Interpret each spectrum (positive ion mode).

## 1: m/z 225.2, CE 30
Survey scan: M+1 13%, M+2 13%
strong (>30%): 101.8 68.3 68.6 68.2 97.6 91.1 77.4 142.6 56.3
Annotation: Ion formula probably C10H25O5+. Another ion of the same compound would help confirm this. Retention time: 55 s.

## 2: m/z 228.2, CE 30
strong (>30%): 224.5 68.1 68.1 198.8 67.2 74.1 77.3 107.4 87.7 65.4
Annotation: Ion formula C13H26NO2+; adduct and structure open. This scan alone may not settle the call. The spectrum may be mixed. Retention time: 55 s.

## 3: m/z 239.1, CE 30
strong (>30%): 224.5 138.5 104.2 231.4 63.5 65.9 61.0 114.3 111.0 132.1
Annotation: Ion formula C13H19O4+; adduct and structure open. This scan alone may not settle the call. The spectrum may be mixed. Retention time: 55 s.

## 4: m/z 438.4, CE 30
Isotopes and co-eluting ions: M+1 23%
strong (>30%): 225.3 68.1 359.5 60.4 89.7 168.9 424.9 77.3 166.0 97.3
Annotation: Ion formula C23H52NO6+; adduct and structure open. This scan alone may not settle the call. Retention time: 56 s.

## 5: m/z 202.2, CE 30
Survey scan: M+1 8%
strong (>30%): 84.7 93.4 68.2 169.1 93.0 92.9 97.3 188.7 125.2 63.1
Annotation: Ion formula C11H24NO2+; adduct and structure open. This scan alone may not settle the call. Retention time: 58 s.

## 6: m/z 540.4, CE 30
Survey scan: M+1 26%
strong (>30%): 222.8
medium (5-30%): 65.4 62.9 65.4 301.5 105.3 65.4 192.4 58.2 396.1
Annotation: Ion formula C28H62NO8+; adduct and structure open. This scan alone may not settle the call. Retention time: 58 s.

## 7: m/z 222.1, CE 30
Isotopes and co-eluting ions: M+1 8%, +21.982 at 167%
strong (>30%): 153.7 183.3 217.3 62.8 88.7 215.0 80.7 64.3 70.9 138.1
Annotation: Ion formula probably C7H13NO5P+. This scan alone may not settle the call. Retention time: 60 s.

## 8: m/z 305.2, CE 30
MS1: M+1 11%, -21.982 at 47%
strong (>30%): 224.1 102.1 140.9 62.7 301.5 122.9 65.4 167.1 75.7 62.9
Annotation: Ion formula C12H26NaO7+; adduct and structure open. Another ion of the same compound would help confirm this. Retention time: 60 s.

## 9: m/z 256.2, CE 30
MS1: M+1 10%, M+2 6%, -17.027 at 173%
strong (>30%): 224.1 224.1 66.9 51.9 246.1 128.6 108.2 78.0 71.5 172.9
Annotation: Ion formula probably C10H26NO6+. Another ion of the same compound would help confirm this. Retention time: 60 s.

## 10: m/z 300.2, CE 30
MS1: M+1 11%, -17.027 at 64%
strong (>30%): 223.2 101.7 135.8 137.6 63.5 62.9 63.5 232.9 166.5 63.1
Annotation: Ion formula C12H30NO7+; adduct and structure open. This scan alone may not settle the call. Retention time: 61 s.

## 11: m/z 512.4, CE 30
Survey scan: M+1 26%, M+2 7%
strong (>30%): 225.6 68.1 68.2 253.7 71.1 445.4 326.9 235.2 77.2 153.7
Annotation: Ion formula C26H58NO8+; adduct and structure open. This scan alone may not settle the call. Retention time: 62 s.

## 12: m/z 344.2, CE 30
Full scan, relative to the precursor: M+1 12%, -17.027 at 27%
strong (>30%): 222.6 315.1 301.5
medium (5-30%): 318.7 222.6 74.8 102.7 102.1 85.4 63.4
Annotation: Ion formula probably C14H34NO8+. Another ion of the same compound would help confirm this. Retention time: 63 s.

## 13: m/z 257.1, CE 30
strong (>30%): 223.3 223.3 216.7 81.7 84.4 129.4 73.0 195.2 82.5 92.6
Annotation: Ion formula probably C13H21O5+. Another ion of the same compound would help confirm this. The spectrum may be mixed. Retention time: 64 s.

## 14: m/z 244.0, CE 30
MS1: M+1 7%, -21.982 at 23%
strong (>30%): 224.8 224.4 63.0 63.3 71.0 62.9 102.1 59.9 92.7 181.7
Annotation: Ion formula probably C7H12NNaO5P+. Another ion of the same compound would help confirm this. Retention time: 65 s.

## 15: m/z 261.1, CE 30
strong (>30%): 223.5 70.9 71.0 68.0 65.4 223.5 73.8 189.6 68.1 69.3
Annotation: Ion formula C10H22NaO6+; adduct and structure open. Another ion of the same compound would help confirm this. The spectrum may be mixed. Retention time: 65 s.

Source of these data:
MS platform: Thermo Q Exactive HF-X Orbitrap
Study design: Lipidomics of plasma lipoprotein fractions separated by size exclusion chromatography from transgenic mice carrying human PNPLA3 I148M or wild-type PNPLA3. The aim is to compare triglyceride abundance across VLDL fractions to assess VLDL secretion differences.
Run details: method: reversed phase C30, polarity switching; run type: pooled QC; material: Blood (plasma); sec fraction: QC Pool; chromatography: Reversed phase; Thermo Accucore C30 (150 x 2.1 mm, 2.6 µm)
Data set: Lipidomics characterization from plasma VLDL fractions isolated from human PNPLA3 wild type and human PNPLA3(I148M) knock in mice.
